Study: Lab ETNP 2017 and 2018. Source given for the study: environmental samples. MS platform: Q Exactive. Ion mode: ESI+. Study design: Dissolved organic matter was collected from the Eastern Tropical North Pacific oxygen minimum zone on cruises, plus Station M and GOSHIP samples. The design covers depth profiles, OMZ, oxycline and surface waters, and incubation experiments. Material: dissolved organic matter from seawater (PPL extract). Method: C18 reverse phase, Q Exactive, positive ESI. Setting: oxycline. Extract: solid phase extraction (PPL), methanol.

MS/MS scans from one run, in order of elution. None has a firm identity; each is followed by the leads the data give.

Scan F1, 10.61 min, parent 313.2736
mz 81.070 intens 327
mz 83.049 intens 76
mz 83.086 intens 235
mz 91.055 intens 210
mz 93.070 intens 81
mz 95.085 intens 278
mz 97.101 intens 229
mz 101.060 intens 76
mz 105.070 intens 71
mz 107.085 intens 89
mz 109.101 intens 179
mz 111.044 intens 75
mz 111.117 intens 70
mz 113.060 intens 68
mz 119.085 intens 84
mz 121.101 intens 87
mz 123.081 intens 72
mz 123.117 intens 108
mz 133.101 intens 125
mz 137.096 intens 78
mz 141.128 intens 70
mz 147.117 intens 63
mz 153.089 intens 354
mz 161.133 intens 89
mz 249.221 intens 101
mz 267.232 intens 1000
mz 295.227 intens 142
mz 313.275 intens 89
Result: C19H37O3+; most likely C19H36O3 as [M+H]+. No structure assigned.
Candidates for C19H36O3 [M+H]+, with the chance of each: 0.19 ethyl 4-oxoheptadecanoate, CCCCCCCCCCCCCC(=O)CCC(=O)OCC | 0.81 none of these
Annotated peaks: 313.275: precursor | 267.232: C17H31O2+ (loss of C2H6O) | 249.221: C17H29O+ (loss of C2H8O2) | 161.133: C12H17+ | 147.117: C11H15+ | 141.128: C9H17O+ | 137.096: C9H13O+ | 133.101: C10H13+ | 123.117: C9H15+ | 123.081: C8H11O+ | 121.101: C9H13+ | 119.085: C9H11+ | 113.060: C6H9O2+ | 111.117: C8H15+ | 111.044: C6H7O2+ | 109.101: C8H13+ | 107.085: C8H11+ | 105.070: C8H9+ | 101.060: C5H9O2+ | 97.101: C7H13+ | 95.085: C7H11+ | 93.070: C7H9+ | 91.055: C7H7+ | 83.086: C6H11+ | 83.049: C5H7O+ | 81.070: C6H9+

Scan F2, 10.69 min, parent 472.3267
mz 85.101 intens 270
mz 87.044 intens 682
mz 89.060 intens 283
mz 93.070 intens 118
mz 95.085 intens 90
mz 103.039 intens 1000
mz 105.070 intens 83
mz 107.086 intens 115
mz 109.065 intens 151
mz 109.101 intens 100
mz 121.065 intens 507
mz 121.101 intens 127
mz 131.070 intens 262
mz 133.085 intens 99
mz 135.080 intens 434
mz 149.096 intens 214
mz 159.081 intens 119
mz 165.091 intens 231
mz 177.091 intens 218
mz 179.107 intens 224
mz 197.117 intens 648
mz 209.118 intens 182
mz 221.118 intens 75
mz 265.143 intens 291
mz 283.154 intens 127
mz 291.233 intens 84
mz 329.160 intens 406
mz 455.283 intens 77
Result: [M+NH4]+ of C25H42O7; a weak lead is CCCCCCCCCc1ccc(OCCOCCOCCOCCOCC(=O)O)cc1 or something close to it.
Candidates for C25H42O7 [M+NH4]+, with the chance of each: 0.21 CCCCCCCCCc1ccc(OCCOCCOCCOCCOCC(=O)O)cc1 | 0.09 CCC(C)CCC(CC)c1ccc(OCCOCCOCCOCCOCC(=O)O)cc1 | 0.05 CCCCCCC(C)(C)c1ccc(OCCOCCOCCOCCOCC(=O)O)cc1 (in silico) | 0.65 none of these
Annotated peaks: 329.160: C16H25O7+ | 291.233: C19H31O2+ | 283.154: C15H23O5+ | 209.118: C12H17O3+ | 197.117: C11H17O3+ | 179.107: C11H15O2+ | 177.091: C11H13O2+ | 165.091: C10H13O2+ | 159.081: C11H11O+ | 149.096: C10H13O+ | 135.080: C9H11O+ | 131.070: C6H11O3+ | 121.101: C9H13+ | 121.065: C8H9O+ | 109.101: C8H13+ | 109.065: C7H9O+ | 107.086: C8H11+ | 105.070: C8H9+ | 103.039: C4H7O3+ | 95.085: C7H11+ | 93.070: C7H9+ | 87.044: C4H7O2+ | 85.101: C6H13+

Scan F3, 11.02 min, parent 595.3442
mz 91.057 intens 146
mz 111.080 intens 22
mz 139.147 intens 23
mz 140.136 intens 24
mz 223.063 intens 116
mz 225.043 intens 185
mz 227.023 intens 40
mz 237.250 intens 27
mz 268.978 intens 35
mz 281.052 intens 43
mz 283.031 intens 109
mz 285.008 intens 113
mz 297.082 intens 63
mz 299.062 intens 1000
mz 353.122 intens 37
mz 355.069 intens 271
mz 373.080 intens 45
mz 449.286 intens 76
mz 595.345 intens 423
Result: Likely siloxane background ion.

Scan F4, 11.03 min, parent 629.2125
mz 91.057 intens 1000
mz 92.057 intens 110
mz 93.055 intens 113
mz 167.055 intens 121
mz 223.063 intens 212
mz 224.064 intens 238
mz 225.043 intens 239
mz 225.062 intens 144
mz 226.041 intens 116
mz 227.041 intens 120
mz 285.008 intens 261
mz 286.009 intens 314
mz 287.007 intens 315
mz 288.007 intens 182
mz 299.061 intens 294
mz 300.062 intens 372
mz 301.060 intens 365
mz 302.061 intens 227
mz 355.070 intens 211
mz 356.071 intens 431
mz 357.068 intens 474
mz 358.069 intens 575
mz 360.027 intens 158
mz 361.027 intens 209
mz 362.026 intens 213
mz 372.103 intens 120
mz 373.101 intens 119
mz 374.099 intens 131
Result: Small ions: 93.055 C3H9O3+.
